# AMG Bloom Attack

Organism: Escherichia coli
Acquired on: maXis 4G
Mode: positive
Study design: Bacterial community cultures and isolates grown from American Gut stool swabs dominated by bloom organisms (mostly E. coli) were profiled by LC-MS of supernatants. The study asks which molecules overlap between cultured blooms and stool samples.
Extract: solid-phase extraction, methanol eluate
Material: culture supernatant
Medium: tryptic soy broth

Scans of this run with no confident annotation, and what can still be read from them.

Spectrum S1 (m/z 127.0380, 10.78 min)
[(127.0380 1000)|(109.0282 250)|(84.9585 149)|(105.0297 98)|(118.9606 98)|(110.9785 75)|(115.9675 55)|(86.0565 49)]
Tentative composition C6H7O3+. This scan alone may not settle the call.

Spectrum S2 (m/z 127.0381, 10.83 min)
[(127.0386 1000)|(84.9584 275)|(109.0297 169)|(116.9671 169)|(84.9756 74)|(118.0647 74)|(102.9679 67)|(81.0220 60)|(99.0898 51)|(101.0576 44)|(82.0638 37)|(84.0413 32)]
Ion formula C6H7O3+; adduct and structure open. This scan alone may not settle the call.

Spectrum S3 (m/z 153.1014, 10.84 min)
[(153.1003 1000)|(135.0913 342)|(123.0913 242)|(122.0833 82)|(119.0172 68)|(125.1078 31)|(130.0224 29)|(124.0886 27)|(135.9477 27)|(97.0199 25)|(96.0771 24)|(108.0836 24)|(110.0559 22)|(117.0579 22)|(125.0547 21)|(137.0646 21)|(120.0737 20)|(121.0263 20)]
C8H13N2O+; most likely C8H12N2O as [M+H]+. No structure assigned. Estimated probability 0.87.
Annotated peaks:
  m/z 153.1003 C8H13N2O+ (precursor)
  m/z 135.0913 C8H11N2+ (H2O lost)
  m/z 125.1078 C7H13N2+ (CO lost)
  m/z 123.0913 C7H11N2+ (CH2O lost)
Ranked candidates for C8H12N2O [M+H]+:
  4% CCc1cncc(CCO)n1 (in silico)
  4% CCc1cnc(CCO)cn1 (in silico)
  4% Cc1cnc(CCO)c(C)n1 (in silico)
  88% none of these

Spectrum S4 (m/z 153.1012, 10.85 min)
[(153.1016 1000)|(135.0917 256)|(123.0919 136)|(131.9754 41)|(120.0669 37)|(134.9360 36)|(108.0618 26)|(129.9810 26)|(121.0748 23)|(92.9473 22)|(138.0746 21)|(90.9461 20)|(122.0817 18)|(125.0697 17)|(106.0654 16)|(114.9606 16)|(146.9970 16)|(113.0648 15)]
C8H13N2O+; most likely C8H12N2O as [M+H]+. No structure assigned. This scan alone may not settle the call. Estimated probability 0.90.
Annotated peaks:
  m/z 153.1016 C8H13N2O+ (precursor)
  m/z 135.0917 C8H11N2+ (H2O lost)
  m/z 125.0697 C6H9N2O+ (C2H4 lost)
  m/z 123.0919 C7H11N2+ (CH2O lost)
  m/z 121.0748 C7H9N2+ (CH4O lost)
  m/z 106.0654 C7H8N+ (CH5NO lost)
Ranked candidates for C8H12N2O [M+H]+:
  30% 2-(3,6-dimethylpyrazin-2-yl)ethanol, Cc1cnc(C)c(CCO)n1
  6% 2-(5,6-dimethylpyrazin-2-yl)ethanol, Cc1ncc(CCO)nc1C
  5% Cc1cnc(CCO)c(C)n1 (in silico)
  59% none of these

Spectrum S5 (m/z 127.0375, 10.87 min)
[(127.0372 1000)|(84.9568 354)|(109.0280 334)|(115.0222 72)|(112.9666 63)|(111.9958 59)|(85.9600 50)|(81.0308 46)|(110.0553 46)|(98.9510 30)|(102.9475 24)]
Tentative composition C6H7O3+.

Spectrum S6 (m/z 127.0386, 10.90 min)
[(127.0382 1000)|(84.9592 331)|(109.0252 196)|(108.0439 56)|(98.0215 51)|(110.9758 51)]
Tentative composition C6H7O3+.

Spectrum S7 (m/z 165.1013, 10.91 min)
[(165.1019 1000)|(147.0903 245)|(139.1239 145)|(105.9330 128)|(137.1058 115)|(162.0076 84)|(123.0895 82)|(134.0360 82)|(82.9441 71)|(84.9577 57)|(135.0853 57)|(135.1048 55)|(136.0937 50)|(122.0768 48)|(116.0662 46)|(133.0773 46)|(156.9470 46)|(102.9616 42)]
Tentative composition C9H13N2O+. This scan alone may not settle the call.

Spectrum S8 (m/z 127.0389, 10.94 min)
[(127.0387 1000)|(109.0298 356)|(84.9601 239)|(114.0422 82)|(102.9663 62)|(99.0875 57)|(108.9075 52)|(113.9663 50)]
Ion formula C6H7O3+; adduct and structure open. This scan alone may not settle the call.

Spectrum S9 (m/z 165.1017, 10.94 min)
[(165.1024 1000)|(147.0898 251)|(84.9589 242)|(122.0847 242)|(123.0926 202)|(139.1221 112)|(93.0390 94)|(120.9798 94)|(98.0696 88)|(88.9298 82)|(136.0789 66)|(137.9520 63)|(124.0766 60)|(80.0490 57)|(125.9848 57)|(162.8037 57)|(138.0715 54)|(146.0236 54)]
Tentative composition C9H13N2O+.

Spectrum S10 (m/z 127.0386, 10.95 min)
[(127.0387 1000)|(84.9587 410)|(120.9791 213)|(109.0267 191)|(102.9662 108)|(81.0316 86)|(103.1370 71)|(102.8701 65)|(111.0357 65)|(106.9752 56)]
Tentative composition C6H7O3+.

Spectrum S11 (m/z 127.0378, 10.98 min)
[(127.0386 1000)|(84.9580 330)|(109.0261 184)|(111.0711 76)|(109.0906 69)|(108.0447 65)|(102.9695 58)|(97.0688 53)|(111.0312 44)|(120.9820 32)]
Tentative composition C6H7O3+. This scan alone may not settle the call.

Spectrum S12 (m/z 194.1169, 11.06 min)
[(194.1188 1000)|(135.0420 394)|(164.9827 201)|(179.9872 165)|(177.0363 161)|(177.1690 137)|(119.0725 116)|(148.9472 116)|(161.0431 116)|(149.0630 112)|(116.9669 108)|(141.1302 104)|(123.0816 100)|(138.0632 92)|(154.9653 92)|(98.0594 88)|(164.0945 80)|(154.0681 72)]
Ion formula C11H16NO2+; adduct and structure open. This scan alone may not settle the call.

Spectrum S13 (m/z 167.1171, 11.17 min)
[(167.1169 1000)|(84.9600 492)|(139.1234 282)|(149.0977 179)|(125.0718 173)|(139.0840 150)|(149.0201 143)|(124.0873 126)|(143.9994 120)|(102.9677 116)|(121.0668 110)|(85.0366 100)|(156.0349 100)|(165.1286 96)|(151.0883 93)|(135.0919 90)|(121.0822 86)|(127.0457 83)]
Tentative composition C9H15N2O+. This scan alone may not settle the call.

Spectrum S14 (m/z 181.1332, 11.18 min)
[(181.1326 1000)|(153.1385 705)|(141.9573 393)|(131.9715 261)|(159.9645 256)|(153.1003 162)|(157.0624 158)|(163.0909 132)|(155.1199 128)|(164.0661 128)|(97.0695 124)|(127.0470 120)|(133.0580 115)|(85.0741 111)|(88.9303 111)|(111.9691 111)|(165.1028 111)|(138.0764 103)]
Tentative composition C10H17N2O+.

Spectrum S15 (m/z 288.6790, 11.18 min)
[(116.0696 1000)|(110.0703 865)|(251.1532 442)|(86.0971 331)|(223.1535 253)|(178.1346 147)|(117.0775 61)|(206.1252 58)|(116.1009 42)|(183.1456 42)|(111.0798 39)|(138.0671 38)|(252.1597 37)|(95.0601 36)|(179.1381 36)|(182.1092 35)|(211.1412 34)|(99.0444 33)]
Fragments with one fitting formula: 86.0971 C5H12N+.

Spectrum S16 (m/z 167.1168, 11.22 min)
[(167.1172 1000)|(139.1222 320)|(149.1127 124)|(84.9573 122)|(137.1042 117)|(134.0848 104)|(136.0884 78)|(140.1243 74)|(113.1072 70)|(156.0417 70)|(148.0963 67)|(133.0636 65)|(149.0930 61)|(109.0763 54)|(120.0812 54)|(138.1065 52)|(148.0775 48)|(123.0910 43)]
Tentative composition C9H15N2O+. This scan alone may not settle the call.

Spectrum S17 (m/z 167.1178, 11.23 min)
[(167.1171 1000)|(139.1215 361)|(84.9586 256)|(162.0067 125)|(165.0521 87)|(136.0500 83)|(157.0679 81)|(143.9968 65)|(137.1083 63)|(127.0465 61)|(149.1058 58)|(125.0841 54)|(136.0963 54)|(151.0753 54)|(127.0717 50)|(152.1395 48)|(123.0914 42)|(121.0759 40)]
C9H15N2O+; most likely C9H14N2O as [M+H]+. No structure assigned.

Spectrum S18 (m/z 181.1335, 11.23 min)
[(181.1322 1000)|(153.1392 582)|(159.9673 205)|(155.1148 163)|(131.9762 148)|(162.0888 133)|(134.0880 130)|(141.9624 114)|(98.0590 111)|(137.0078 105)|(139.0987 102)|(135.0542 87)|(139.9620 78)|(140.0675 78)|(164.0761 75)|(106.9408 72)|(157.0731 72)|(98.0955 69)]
Tentative composition C10H17N2O+.

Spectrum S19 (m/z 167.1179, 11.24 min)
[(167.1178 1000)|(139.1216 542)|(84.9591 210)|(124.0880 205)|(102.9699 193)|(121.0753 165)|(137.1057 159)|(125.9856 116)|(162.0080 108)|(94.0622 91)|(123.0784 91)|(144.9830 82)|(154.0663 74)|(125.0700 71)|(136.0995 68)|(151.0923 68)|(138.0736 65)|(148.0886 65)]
Tentative composition C9H15N2O+.

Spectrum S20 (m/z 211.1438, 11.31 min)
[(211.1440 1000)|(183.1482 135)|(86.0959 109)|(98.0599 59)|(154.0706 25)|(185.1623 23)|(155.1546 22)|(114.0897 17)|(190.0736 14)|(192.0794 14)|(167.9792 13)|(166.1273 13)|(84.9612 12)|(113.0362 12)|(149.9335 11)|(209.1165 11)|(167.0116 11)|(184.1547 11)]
Tentatively Cyclo(proline-leucine), CC(C)CC1NC(=O)C2CCCN2C1=O or a related isomer (C11H18N2O2, [M+H]+). Likely class: Carboxylic acids and derivatives. Estimated probability 0.57.
Annotated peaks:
  m/z 211.1440 C11H19N2O2+ (precursor)
  m/z 183.1482 C10H19N2O+ (CO lost)
  m/z 155.1546 C9H19N2+ (C2O2 lost)
  m/z 114.0897 C6H12NO+ (C5H7NO lost)
  m/z 98.0599 C5H8NO+
  m/z 86.0959 C5H12N+
Ranked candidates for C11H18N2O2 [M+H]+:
  57% Cyclo(proline-leucine), CC(C)CC1NC(=O)C2CCCN2C1=O
  8% CCCCC1NC(=O)C2CCCN2C1=O
  35% none of these

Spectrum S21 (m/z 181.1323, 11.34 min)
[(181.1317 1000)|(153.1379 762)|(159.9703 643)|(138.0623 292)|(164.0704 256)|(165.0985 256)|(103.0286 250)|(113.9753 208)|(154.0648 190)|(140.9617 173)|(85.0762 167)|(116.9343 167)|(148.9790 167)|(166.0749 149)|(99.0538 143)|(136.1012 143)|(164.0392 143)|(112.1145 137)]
Tentative composition C10H17N2O+. This scan alone may not settle the call. Some main peaks are unassigned, so the spectrum may be mixed.

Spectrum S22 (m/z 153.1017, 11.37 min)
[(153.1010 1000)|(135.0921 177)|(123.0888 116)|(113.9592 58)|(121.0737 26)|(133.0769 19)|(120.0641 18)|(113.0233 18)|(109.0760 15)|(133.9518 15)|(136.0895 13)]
Ion formula C8H13N2O+; adduct and structure open. This scan alone may not settle the call.

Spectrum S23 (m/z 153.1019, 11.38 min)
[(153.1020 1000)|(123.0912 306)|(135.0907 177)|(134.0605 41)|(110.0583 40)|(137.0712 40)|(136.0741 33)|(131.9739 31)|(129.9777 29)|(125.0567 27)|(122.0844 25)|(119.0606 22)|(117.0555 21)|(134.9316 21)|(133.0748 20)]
Ion formula C8H13N2O+; adduct and structure open. This scan alone may not settle the call. Estimated probability 0.97.
Annotated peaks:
  m/z 153.1020 C8H13N2O+ (precursor)
  m/z 137.0712 C7H9N2O+ (CH4 lost)
  m/z 136.0741 C8H10NO+ (NH3 lost)
  m/z 135.0907 C8H11N2+ (H2O lost)
  m/z 123.0912 C7H11N2+ (CH2O lost)
  m/z 119.0606 C7H7N2+ (CH6O lost)
  m/z 110.0583 C6H8NO+ (C2H5N lost)

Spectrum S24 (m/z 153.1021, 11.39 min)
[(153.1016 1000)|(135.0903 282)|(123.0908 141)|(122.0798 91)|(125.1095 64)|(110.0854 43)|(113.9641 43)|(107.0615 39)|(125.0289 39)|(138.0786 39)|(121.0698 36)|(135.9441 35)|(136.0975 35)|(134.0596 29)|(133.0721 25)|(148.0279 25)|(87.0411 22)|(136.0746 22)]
C8H13N2O+; most likely C8H12N2O as [M+H]+. No structure assigned. This scan alone may not settle the call. Estimated probability 0.83.
Annotated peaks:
  m/z 153.1016 C8H13N2O+ (precursor)
  m/z 136.0746 C8H10NO+ (NH3 lost)
  m/z 135.0903 C8H11N2+ (H2O lost)
  m/z 123.0908 C7H11N2+ (CH2O lost)
  m/z 107.0615 C6H7N2+ (C2H6O lost)
Ranked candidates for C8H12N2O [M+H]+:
  6% CCc1cncc(CCO)n1 (in silico)
  4% Cc1cnc(CCO)c(C)n1 (in silico)
  4% CCc1cnc(CCO)cn1 (in silico)
  86% none of these

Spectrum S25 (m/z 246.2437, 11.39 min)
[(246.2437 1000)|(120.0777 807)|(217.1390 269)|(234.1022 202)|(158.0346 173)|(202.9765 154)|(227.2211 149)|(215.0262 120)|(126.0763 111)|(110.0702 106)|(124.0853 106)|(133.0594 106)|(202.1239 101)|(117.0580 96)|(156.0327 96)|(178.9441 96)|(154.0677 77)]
Tentative composition C14H32NO2+. This scan alone may not settle the call.
